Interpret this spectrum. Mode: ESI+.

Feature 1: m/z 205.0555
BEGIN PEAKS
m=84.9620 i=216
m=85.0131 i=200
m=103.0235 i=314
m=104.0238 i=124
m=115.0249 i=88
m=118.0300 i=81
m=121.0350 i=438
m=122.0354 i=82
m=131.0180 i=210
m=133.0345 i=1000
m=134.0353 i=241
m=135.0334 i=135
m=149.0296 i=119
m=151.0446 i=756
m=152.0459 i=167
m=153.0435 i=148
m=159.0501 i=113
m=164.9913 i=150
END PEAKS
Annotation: Mass differences fit CH2O2 to 159.0501. Eluted at 0.2 min.

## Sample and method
Source given for the study: food metagenome
Mass spectrometer: maXis
Study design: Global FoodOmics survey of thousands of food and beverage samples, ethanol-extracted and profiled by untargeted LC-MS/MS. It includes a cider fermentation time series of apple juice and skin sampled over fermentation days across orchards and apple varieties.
Strain: apple variety Ribston Pippen
Method: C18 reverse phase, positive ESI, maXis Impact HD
Extract: methanol
Material: supernatant from fermenting juice
Latitude and longitude as deposited: 33.07 N, 116.59 W
Time: day 15 of fermentation
Data set: GFOP - Food - Plate1-26;28
Accession: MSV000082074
